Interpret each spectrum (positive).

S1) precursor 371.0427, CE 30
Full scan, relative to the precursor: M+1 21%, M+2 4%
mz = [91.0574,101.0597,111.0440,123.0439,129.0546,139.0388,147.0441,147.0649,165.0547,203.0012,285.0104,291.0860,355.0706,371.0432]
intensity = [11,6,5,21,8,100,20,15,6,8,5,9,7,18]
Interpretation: Ion C15H15O9S+, likely [M+H]+ of C15H14O9S; structure open. Class: Flavonoids. Elutes at 255 s.
Candidates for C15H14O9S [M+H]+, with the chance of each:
- 0.06 Catechin 3'-sulfate, O=S(=O)(O)Oc1cc(C2Oc3cc(O)cc(O)c3CC2O)ccc1O
- 0.04 Catechin 4'-sulfate, O=S(=O)(O)Oc1ccc(C2Oc3cc(O)cc(O)c3CC2O)cc1O
- 0.90 something else
Annotated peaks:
- 101.0597: C5H9O2+
- 111.0440: C6H7O2+
- 123.0439: C7H7O2+
- 129.0546: C6H9O3+
- 139.0388: C7H7O3+
- 147.0441: C9H7O2+
- 165.0547: C9H9O3+
- 203.0012: C7H7O5S+ (C8H8O4 lost)
- 291.0860: C15H15O6+ (SO3 lost)
- 371.0432: C15H15O9S+ precursor

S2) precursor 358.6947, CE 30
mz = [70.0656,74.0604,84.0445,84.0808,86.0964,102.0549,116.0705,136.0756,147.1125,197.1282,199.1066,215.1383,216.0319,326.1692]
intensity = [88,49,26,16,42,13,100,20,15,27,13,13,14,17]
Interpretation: By mass alone: 147.1125 C6H15N2O2+, 136.0756 C8H10NO+, 116.0705 C5H10NO2+, 102.0549 C4H8NO2+, 86.0964 C5H12N+, 84.0808 C5H10N+, 84.0445 C4H6NO+, 74.0604 C3H8NO+, 70.0656 C4H8N+. Often a marker: 136.0756 (tyrosine immonium), 86.0964 (leucine or isoleucine immonium), 84.0808 (lysine or pipecolate immonium); isomers are possible. The spectrum may be mixed. Elutes at 231 s.

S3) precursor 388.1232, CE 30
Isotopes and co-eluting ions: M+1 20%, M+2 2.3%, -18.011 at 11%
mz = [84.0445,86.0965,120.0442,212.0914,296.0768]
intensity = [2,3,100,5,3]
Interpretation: Ion C16H22NO10+, likely [M+H]+ of C16H21NO10; structure open. Elutes at 255 s.
Annotated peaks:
- 120.0442: C7H6NO+
- 212.0914: C10H14NO4+ (C6H8O6 lost)

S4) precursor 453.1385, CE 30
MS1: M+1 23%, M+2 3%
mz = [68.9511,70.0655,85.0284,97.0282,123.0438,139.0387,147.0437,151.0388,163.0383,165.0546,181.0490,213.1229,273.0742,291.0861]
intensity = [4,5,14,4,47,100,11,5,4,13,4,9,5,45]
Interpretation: [M+H]+ of C21H24O11; a weak lead is Catechin 7-O-glucopyranoside, OCC1OC(Oc2cc(O)c3c(c2)OC(c2ccc(O)c(O)c2)C(O)C3)C(O)C(O)C1O or something close to it. Elutes at 279 s.
Candidates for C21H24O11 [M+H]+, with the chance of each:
- 0.31 Catechin 7-O-glucopyranoside, OCC1OC(Oc2cc(O)c3c(c2)OC(c2ccc(O)c(O)c2)C(O)C3)C(O)C(O)C1O
- 0.17 Catechin-5-O-glucoside, OCC1OC(Oc2cc(O)cc3c2CC(O)C(c2ccc(O)c(O)c2)O3)C(O)C(O)C1O
- 0.07 Catechin 4'-O-glucopyranoside, OCC1OC(Oc2ccc(C3Oc4cc(O)cc(O)c4CC3O)cc2O)C(O)C(O)C1O
- 0.05 Catechin 3'-glucoside, OCC1OC(Oc2cc(C3Oc4cc(O)cc(O)c4CC3O)ccc2O)C(O)C(O)C1O
- 0.40 something else
Annotated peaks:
- 85.0284: C4H5O2+
- 97.0282: C5H5O2+
- 123.0438: C7H7O2+
- 139.0387: C7H7O3+
- 147.0437: C9H7O2+
- 151.0388: C8H7O3+
- 163.0383: C9H7O3+
- 165.0546: C9H9O3+
- 181.0490: C9H9O4+
- 273.0742: C15H13O5+ (C6H12O6 lost)
- 291.0861: C15H15O6+ (C6H10O5 lost)

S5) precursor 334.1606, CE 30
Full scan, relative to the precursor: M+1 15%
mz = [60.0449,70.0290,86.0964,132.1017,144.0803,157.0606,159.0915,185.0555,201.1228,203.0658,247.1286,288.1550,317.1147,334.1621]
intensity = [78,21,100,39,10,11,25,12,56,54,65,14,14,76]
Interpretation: [M+H]+ of C13H23N3O7; a weak lead is Ser-Asp-Ile, CCC(C)C(NC(=O)C(CC(=O)O)NC(=O)C(N)CO)C(=O)O or something close to it. Elutes at 252 s.
Candidates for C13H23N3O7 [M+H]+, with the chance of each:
- 0.05 Ser-Asp-Ile, CCC(C)C(NC(=O)C(CC(=O)O)NC(=O)C(N)CO)C(=O)O
- 0.05 Ser-Asp-Leu, CC(C)CC(NC(=O)C(CC(=O)O)NC(=O)C(N)CO)C(=O)O
- 0.90 something else
Annotated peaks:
- 60.0449: C2H6NO+
- 70.0290: C3H4NO+
- 86.0964: C5H12N+
- 132.1017: C6H14NO2+
- 144.0803: C10H10N+ (C3H14N2O7 lost)
- 157.0606: C6H9N2O3+ (C7H15NO4 lost)
- 159.0915: C10H11N2+ (C3H13NO7 lost)
- 185.0555: C7H9N2O4+ (C6H15NO3 lost)
- 201.1228: C9H17N2O3+ (C4H7NO4 lost)
- 203.0658: C7H11N2O5+ (C6H13NO2 lost)
- 247.1286: C10H19N2O5+ (C3H5NO2 lost)
- 288.1550: C12H22N3O5+ (CH2O2 lost)
- 334.1621: C13H24N3O7+ precursor

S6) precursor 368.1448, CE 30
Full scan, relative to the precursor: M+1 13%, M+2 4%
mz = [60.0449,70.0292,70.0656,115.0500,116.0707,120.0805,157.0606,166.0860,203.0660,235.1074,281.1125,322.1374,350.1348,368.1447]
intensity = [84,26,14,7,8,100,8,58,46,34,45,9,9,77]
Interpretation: [M+H]+ of C16H21N3O7; a weak lead is Ser-Asp-Phe, NC(CO)C(=O)NC(CC(=O)O)C(=O)NC(Cc1ccccc1)C(=O)O or something close to it. Elutes at 290 s.
Candidates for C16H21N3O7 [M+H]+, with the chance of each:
- 0.70 Ser-Asp-Phe, NC(CO)C(=O)NC(CC(=O)O)C(=O)NC(Cc1ccccc1)C(=O)O
- 0.30 something else
Annotated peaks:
- 60.0449: C2H6NO+
- 70.0292: C3H4NO+
- 70.0656: C4H8N+
- 115.0500: C4H7N2O2+
- 116.0707: C5H10NO2+
- 120.0805: C8H10N+
- 157.0606: C6H9N2O3+
- 166.0860: C9H12NO2+
- 203.0660: C7H11N2O5+ (C9H11NO2 lost)
- 235.1074: C12H15N2O3+ (C4H7NO4 lost)
- 281.1125: C13H17N2O5+ (C3H5NO2 lost)
- 350.1348: C16H20N3O6+ (H2O lost)
- 368.1447: C16H22N3O7+ precursor

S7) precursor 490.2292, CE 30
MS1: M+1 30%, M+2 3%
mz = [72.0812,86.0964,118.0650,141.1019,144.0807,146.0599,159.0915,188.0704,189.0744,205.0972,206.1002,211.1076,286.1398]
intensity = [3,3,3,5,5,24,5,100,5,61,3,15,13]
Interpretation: Best ion formula, uncertain: C23H32N5O7+. Elutes at 266 s.
Annotated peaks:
- 141.1019: C7H13N2O+
- 144.0807: C10H10N+
- 146.0599: C9H8NO+
- 159.0915: C10H11N2+
- 188.0704: C11H10NO2+
- 205.0972: C11H13N2O2+
- 211.1076: C10H15N2O3+
- 286.1398: C12H20N3O5+

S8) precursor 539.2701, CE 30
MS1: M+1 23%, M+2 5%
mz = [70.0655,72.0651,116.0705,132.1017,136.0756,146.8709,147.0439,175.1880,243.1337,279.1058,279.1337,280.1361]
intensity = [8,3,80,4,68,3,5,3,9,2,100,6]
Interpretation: Tentative formulas, best first: C25H39N4O9+ (88% of fragment height). By mass alone: 136.0756 C8H10NO+, 116.0705 C5H10NO2+, 70.0655 C4H8N+. Often a marker: 136.0756 (tyrosine immonium); isomers are possible. Elutes at 233 s.

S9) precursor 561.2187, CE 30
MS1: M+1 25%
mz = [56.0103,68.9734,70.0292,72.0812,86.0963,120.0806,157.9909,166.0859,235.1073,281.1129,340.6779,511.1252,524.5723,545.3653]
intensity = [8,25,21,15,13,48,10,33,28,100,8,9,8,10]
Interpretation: [2M+H]+ of C13H16N2O5; best candidate, uncertain: beta-aspartyl-phenylalanine, NC(CC(=O)NC(Cc1ccccc1)C(=O)O)C(=O)O. Another ion of the same compound would help confirm this. Elutes at 285 s.
Annotated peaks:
- 70.0292: C3H4NO+
- 72.0812: C4H10N+
- 86.0963: C5H12N+
- 120.0806: C8H10N+
- 166.0859: C9H12NO2+
- 235.1073: C12H15N2O3+
- 281.1129: C13H17N2O5+

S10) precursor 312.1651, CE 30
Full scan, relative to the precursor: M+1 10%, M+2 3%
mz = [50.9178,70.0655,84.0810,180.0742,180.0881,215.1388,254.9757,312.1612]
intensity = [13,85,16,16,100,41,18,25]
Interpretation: By mass alone: 84.0810 C5H10N+, 70.0655 C4H8N+. Often a marker: 84.0810 (lysine or pipecolate immonium), 70.0655 (proline immonium); isomers are possible. Elutes at 236 s.

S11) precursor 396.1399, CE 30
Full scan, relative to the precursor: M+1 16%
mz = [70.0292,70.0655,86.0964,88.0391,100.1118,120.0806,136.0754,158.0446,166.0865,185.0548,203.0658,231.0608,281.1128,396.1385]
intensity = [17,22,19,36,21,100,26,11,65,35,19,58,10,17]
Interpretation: [M+H]+ of C17H21N3O8; a weak lead is Asp-Asp-Phe, NC(CC(=O)O)C(=O)NC(CC(=O)O)C(=O)NC(Cc1ccccc1)C(=O)O or something close to it. Elutes at 295 s.
Candidates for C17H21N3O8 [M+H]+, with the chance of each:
- 0.20 NC(CC(=O)NC(CC(=O)O)C(=O)NC(Cc1ccccc1)C(=O)O)C(=O)O
- 0.16 Asp-Asp-Phe, NC(CC(=O)O)C(=O)NC(CC(=O)O)C(=O)NC(Cc1ccccc1)C(=O)O
- 0.64 something else
Annotated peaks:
- 70.0292: C3H4NO+
- 70.0655: C4H8N+
- 86.0964: C5H12N+
- 88.0391: C3H6NO2+
- 100.1118: C6H14N+
- 120.0806: C8H10N+
- 136.0754: C8H10NO+
- 158.0446: C6H8NO4+
- 166.0865: C9H12NO2+
- 185.0548: C7H9N2O4+
- 203.0658: C7H11N2O5+ (C10H11NO3 lost)
- 231.0608: C8H11N2O6+ (C9H11NO2 lost)
- 281.1128: C13H17N2O5+ (C4H5NO3 lost)
- 396.1385: C17H22N3O8+ precursor

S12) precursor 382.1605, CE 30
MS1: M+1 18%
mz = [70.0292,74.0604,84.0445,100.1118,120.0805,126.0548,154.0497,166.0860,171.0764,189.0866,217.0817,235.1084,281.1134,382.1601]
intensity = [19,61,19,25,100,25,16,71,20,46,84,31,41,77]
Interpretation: [M+H]+ of C17H23N3O7; a weak lead is Asp-Thr-Phe, CC(O)C(NC(=O)C(N)CC(=O)O)C(=O)NC(Cc1ccccc1)C(=O)O or something close to it. Elutes at 300 s.
Candidates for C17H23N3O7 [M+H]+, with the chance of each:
- 0.11 Thr-Asp-Phe, CC(O)C(N)C(=O)NC(CC(=O)O)C(=O)NC(Cc1ccccc1)C(=O)O
- 0.07 Asp-Thr-Phe, CC(O)C(NC(=O)C(N)CC(=O)O)C(=O)NC(Cc1ccccc1)C(=O)O
- 0.03 Glu-Ser-Phe, NC(CCC(=O)O)C(=O)NC(CO)C(=O)NC(Cc1ccccc1)C(=O)O
- 0.79 something else
Annotated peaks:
- 70.0292: C3H4NO+
- 74.0604: C3H8NO+
- 84.0445: C4H6NO+
- 100.1118: C6H14N+
- 120.0805: C8H10N+
- 126.0548: C6H8NO2+
- 154.0497: C7H8NO3+
- 166.0860: C9H12NO2+
- 171.0764: C7H11N2O3+
- 189.0866: C7H13N2O4+ (C10H11NO3 lost)
- 217.0817: C8H13N2O5+ (C9H11NO2 lost)
- 235.1084: C12H15N2O3+ (C5H9NO4 lost)
- 281.1134: C13H17N2O5+ (C4H7NO2 lost)
- 382.1601: C17H24N3O7+ precursor

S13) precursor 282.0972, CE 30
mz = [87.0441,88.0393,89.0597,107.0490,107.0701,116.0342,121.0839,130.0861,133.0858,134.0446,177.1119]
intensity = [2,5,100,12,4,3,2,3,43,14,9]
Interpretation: Ion C13H16NO6+, likely [M+H]+ of C13H15NO6; structure open. The spectrum may be mixed. Elutes at 297 s.
Candidates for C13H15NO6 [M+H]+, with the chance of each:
- 0.28 O=C(O)CCC(=O)NC(Cc1ccc(O)cc1)C(=O)O
- 0.72 something else
Annotated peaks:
- 88.0393: C3H6NO2+ (C10H10O4 lost)
- 89.0597: C4H9O2+ (C9H7NO4 lost)
- 107.0490: C7H7O+ (C6H9NO5 lost)
- 134.0446: C4H8NO4+ (C9H8O2 lost)

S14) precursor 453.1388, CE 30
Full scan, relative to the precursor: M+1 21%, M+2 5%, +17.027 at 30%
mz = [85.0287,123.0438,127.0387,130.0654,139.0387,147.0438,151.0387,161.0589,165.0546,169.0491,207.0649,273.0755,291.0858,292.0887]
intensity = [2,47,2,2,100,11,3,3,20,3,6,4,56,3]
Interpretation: [M+H]+ of C21H24O11; a weak lead is Catechin 7-O-glucopyranoside, OCC1OC(Oc2cc(O)c3c(c2)OC(c2ccc(O)c(O)c2)C(O)C3)C(O)C(O)C1O or something close to it. Elutes at 246 s.
Candidates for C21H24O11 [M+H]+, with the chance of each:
- 0.31 Catechin 7-O-glucopyranoside, OCC1OC(Oc2cc(O)c3c(c2)OC(c2ccc(O)c(O)c2)C(O)C3)C(O)C(O)C1O
- 0.17 Catechin-5-O-glucoside, OCC1OC(Oc2cc(O)cc3c2CC(O)C(c2ccc(O)c(O)c2)O3)C(O)C(O)C1O
- 0.07 Catechin 4'-O-glucopyranoside, OCC1OC(Oc2ccc(C3Oc4cc(O)cc(O)c4CC3O)cc2O)C(O)C(O)C1O
- 0.05 Catechin 3'-glucoside, OCC1OC(Oc2cc(C3Oc4cc(O)cc(O)c4CC3O)ccc2O)C(O)C(O)C1O
- 0.40 something else
Annotated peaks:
- 123.0438: C7H7O2+
- 139.0387: C7H7O3+
- 147.0438: C9H7O2+
- 165.0546: C9H9O3+
- 207.0649: C11H11O4+
- 291.0858: C15H15O6+ (C6H10O5 lost)

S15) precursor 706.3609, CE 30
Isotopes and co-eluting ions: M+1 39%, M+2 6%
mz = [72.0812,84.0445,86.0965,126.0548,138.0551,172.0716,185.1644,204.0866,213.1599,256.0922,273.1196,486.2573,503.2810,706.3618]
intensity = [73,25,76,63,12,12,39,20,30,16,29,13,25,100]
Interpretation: Best ion formula, uncertain: C29H52N7O13+. Elutes at 256 s.
Annotated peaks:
- 72.0812: C4H10N+
- 84.0445: C4H6NO+
- 86.0965: C5H12N+
- 126.0548: C6H8NO2+
- 138.0551: C7H8NO2+
- 172.0716: C6H10N3O3+
- 185.1644: C10H21N2O+
- 204.0866: C8H14NO5+
- 213.1599: C11H21N2O2+
- 256.0922: C10H14N3O5+
- 273.1196: C10H17N4O5+
- 706.3618: C29H52N7O13+ precursor

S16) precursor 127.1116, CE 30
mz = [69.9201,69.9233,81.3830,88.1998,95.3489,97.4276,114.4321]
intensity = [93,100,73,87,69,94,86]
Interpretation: Best ion formula, uncertain: C8H15O+. Possibly formed in the source. Some main peaks are unassigned, so the spectrum may be mixed. The spectrum may be mixed. Elutes at 239 s.

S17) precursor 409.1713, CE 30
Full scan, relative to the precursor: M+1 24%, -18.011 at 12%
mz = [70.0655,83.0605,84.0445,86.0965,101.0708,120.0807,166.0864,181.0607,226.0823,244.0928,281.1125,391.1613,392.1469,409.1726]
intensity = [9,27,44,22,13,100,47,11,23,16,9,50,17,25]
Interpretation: [M+H]+ of C18H24N4O7; a weak lead is Gln-Asp-Phe, NC(=O)CCC(N)C(=O)NC(CC(=O)O)C(=O)NC(Cc1ccccc1)C(=O)O or something close to it. Class: Polypeptides. Elutes at 287 s.
Candidates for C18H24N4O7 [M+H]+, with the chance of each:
- 0.61 Gln-Asp-Phe, NC(=O)CCC(N)C(=O)NC(CC(=O)O)C(=O)NC(Cc1ccccc1)C(=O)O
- 0.39 something else
Annotated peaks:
- 70.0655: C4H8N+
- 83.0605: C4H7N2+
- 84.0445: C4H6NO+
- 86.0965: C5H12N+
- 101.0708: C4H9N2O+
- 120.0807: C8H10N+
- 166.0864: C9H12NO2+
- 181.0607: C8H9N2O3+
- 226.0823: C9H12N3O4+ (C9H13NO3 lost)
- 244.0928: C9H14N3O5+ (C9H11NO2 lost)
- 281.1125: C13H17N2O5+ (C5H8N2O2 lost)
- 391.1613: C18H23N4O6+ (H2O lost)
- 409.1726: C18H25N4O7+ precursor

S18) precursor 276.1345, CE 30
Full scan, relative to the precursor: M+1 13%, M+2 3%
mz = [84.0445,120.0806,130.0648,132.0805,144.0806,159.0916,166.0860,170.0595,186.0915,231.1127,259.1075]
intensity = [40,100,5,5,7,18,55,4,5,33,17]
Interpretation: Best ion formula, uncertain: C14H18N3O3+. This scan alone may not settle the call. Elutes at 283 s.
Candidates, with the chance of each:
- 0.38 tryptophylalanine, CC(NC(=O)C(N)Cc1c[nH]c2ccccc12)C(=O)O as [M+H]+
- 0.04 Gln-Phe, NC(=O)CCC(N)C(=O)NC(Cc1ccccc1)C(=O)O as [M+H-H2O]+
- 0.03 Alanyl-tryptophan, CC(N)C(=O)NC(Cc1c[nH]c2ccccc12)C(=O)O as [M+H]+
- 0.55 something else
Annotated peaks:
- 84.0445: C4H6NO+ (C10H12N2O2 lost)
- 120.0806: C8H10N+ (C6H8N2O3 lost)
- 130.0648: C9H8N+ (C5H10N2O3 lost)
- 132.0805: C9H10N+ (C5H8N2O3 lost)
- 144.0806: C10H10N+ (C4H8N2O3 lost)
- 159.0916: C10H11N2+ (C4H7NO3 lost)
- 166.0860: C9H12NO2+ (C5H6N2O lost)
- 170.0595: C11H8NO+ (C3H10N2O2 lost)
- 186.0915: C12H12NO+ (C2H6N2O2 lost)
- 231.1127: C13H15N2O2+ (CH3NO lost)
- 259.1075: C14H15N2O3+ (NH3 lost)

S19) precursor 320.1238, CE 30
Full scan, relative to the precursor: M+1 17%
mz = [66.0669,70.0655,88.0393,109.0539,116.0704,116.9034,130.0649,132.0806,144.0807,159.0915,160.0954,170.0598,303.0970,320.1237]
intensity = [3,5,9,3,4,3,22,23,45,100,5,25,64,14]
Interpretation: [M+H]+ of C15H17N3O5; probably Tryptophyl-Aspartate, NC(Cc1c[nH]c2ccccc12)C(=O)NC(CC(=O)O)C(=O)O or a near isomer. Class: Carboxylic acids and derivatives. Elutes at 244 s.
Candidates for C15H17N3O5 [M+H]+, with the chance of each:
- 0.71 Tryptophyl-Aspartate, NC(Cc1c[nH]c2ccccc12)C(=O)NC(CC(=O)O)C(=O)O
- 0.29 something else
Annotated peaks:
- 70.0655: C4H8N+
- 88.0393: C3H6NO2+
- 116.0704: C5H10NO2+
- 130.0649: C9H8N+ (C6H10N2O5 lost)
- 132.0806: C9H10N+ (C6H8N2O5 lost)
- 144.0807: C10H10N+ (C5H8N2O5 lost)
- 159.0915: C10H11N2+ (C5H7NO5 lost)
- 170.0598: C11H8NO+ (C4H10N2O4 lost)
- 303.0970: C15H15N2O5+ (NH3 lost)
- 320.1237: C15H18N3O5+ precursor

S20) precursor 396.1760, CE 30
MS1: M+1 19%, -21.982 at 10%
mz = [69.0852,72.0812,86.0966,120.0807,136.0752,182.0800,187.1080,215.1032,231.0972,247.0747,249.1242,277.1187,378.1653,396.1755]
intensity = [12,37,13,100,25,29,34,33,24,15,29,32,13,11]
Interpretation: [M+H]+ of C18H25N3O7; a weak lead is Asp-Val-Tyr, CC(C)C(NC(=O)C(N)CC(=O)O)C(=O)NC(Cc1ccc(O)cc1)C(=O)O or something close to it. This scan alone may not settle the call. Elutes at 280 s.
Candidates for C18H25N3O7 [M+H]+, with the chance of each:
- 0.55 Asp-Val-Tyr, CC(C)C(NC(=O)C(N)CC(=O)O)C(=O)NC(Cc1ccc(O)cc1)C(=O)O
- 0.05 Val-Asp-Tyr, CC(C)C(N)C(=O)NC(CC(=O)O)C(=O)NC(Cc1ccc(O)cc1)C(=O)O
- 0.40 something else
Annotated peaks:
- 72.0812: C4H10N+
- 86.0966: C5H12N+
- 120.0807: C8H10N+
- 136.0752: C8H10NO+
- 182.0800: C9H12NO3+
- 187.1080: C8H15N2O3+
- 215.1032: C9H15N2O4+ (C9H11NO3 lost)
- 231.0972: C9H15N2O5+ (C9H11NO2 lost)
- 247.0747: C17H11O2+ (CH15N3O5 lost)
- 249.1242: C13H17N2O3+ (C5H9NO4 lost)
- 277.1187: C14H17N2O4+ (C4H9NO3 lost)
- 378.1653: C18H24N3O6+ (H2O lost)
- 396.1755: C18H26N3O7+ precursor

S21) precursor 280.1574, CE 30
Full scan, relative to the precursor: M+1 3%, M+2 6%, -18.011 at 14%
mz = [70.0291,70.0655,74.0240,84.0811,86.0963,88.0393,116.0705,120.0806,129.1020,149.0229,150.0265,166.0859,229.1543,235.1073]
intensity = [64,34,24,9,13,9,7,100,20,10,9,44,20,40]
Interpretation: Tentative formulas, best first: C12H26NO4S+ (70% of fragment height). By mass alone: 120.0806 C8H10N+, 116.0705 C5H10NO2+, 88.0393 C3H6NO2+, 86.0963 C5H12N+, 84.0811 C5H10N+, 74.0240 C2H4NO2+, 70.0655 C4H8N+, 70.0291 C3H4NO+. Often a marker: 120.0806 (phenylalanine immonium), 70.0655 (proline immonium); isomers are possible. Elutes at 241 s.

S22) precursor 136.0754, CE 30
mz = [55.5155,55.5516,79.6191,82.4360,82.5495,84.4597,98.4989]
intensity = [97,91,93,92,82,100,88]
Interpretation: Best ion formula, uncertain: C8H10NO+. This scan alone may not settle the call. Some main peaks are unassigned, so the spectrum may be mixed. The spectrum may be mixed. Elutes at 234 s.

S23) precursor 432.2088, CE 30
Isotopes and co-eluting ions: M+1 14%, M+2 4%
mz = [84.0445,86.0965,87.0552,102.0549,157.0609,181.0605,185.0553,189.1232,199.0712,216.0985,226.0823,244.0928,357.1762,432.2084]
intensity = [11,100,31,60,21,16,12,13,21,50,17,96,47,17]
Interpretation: Best ion formula, uncertain: C17H30N5O8+. This scan alone may not settle the call. Elutes at 231 s.
Annotated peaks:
- 84.0445: C4H6NO+
- 86.0965: C5H12N+
- 87.0552: C3H7N2O+
- 102.0549: C4H8NO2+
- 157.0609: C6H9N2O3+
- 181.0605: C8H9N2O3+
- 185.0553: C7H9N2O4+
- 189.1232: C8H17N2O3+
- 199.0712: C8H11N2O4+
- 216.0985: C8H14N3O4+
- 226.0823: C9H12N3O4+
- 244.0928: C9H14N3O5+ (C8H16N2O3 lost)
- 357.1762: C15H25N4O6+ (C2H5NO2 lost)
- 432.2084: C17H30N5O8+ precursor

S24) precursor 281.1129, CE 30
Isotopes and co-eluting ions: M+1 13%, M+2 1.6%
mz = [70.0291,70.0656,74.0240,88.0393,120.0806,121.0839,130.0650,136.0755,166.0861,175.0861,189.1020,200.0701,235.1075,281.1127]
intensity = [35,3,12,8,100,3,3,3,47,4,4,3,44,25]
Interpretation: [M+H]+ of C13H16N2O5; best candidate, uncertain: beta-aspartyl-phenylalanine, NC(CC(=O)NC(Cc1ccccc1)C(=O)O)C(=O)O. Elutes at 239 s.
Candidates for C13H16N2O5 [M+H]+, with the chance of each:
- 0.62 beta-aspartyl-phenylalanine, NC(CC(=O)NC(Cc1ccccc1)C(=O)O)C(=O)O
- 0.05 Asp-Phe, NC(CC(=O)O)C(=O)NC(Cc1ccccc1)C(=O)O
- 0.33 something else
Annotated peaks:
- 70.0291: C3H4NO+
- 74.0240: C2H4NO2+
- 88.0393: C3H6NO2+ (C10H11NO3 lost)
- 120.0806: C8H10N+ (C5H7NO5 lost)
- 166.0861: C9H12NO2+ (C4H5NO3 lost)
- 235.1075: C12H15N2O3+ (CH2O2 lost)
- 281.1127: C13H17N2O5+ precursor

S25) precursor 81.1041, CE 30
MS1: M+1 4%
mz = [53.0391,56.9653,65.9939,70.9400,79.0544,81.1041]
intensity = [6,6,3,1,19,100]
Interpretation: Not annotated. Elutes at 271 s.

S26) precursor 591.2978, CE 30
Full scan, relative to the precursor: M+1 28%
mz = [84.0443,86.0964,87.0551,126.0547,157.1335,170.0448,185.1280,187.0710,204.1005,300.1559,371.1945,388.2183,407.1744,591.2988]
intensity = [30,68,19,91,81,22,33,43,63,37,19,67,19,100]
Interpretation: Best ion formula, uncertain: C24H43N6O11+. Elutes at 235 s.
Candidates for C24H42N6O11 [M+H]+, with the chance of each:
- 0.07 CC(=O)NC(CC(=O)NC1OC(CO)C(O)C(O)C1NC(C)=O)C(=O)NC(CC(C)C)C(=O)NC(C(N)=O)C(C)O
- 0.05 CCC(C)C(N)C(=O)NC(C)C(=O)NC(CC(=O)NC1OC(CO)C(O)C(O)C1NC(C)=O)C(=O)NC(C)C(=O)O (in silico)
- 0.88 something else
Annotated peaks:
- 84.0443: C4H6NO+
- 86.0964: C5H12N+
- 87.0551: C3H7N2O+
- 126.0547: C6H8NO2+
- 157.1335: C8H17N2O+
- 170.0448: C7H8NO4+
- 185.1280: C9H17N2O2+
- 187.0710: C7H11N2O4+
- 204.1005: C10H12N4O+•
- 300.1559: C13H22N3O5+
- 371.1945: C21H27N2O4+
- 388.2183: C16H30N5O6+
- 407.1744: C10H27N6O11+ (C14H16 lost)
- 591.2988: C24H43N6O11+ precursor

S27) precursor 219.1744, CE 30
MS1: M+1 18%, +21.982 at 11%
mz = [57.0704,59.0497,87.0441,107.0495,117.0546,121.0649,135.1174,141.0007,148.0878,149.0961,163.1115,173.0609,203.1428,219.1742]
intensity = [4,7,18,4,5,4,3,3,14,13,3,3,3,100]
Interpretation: Composition C15H23O+; not identified further. Elutes at 287 s.
Annotated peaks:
- 57.0704: C4H9+ (C11H14O lost)
- 59.0497: C3H7O+ (C12H16 lost)
- 107.0495: C7H7O+ (C8H16 lost)
- 121.0649: C8H9O+ (C7H14 lost)
- 135.1174: C10H15+ (C5H8O lost)
- 148.0878: C10H12O+•
- 149.0961: C10H13O+ (C5H10 lost)
- 163.1115: C11H15O+ (C4H8 lost)
- 203.1428: C14H19O+ (CH4 lost)
- 219.1742: C15H23O+ precursor

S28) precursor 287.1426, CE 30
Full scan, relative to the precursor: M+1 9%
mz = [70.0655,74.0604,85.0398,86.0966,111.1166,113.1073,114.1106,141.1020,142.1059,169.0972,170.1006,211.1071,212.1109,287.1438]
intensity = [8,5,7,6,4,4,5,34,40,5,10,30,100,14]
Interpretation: Composition C12H20N3O5+; not identified further. The selected precursor is its M+1 isotope peak. Elutes at 264 s.

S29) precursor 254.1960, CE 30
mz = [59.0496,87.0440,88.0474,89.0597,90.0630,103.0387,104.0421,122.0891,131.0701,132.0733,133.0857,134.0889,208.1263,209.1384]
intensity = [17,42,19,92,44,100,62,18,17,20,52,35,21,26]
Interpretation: Ion C11H28NO5+, likely [M+NH4]+ of C11H24O5; structure open. The spectrum may be mixed. Elutes at 270 s.
Annotated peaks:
- 59.0496: C3H7O+ (C8H21NO4 lost)
- 87.0440: C4H7O2+ (C7H21NO3 lost)
- 89.0597: C4H9O2+ (C7H19NO3 lost)
- 103.0387: C4H7O3+ (C7H21NO2 lost)
- 131.0701: C6H11O3+ (C5H17NO2 lost)
- 209.1384: C9H21O5+ (C2H7N lost)

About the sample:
Mass spectrometer: Thermo Scientific Q Exactive Plus
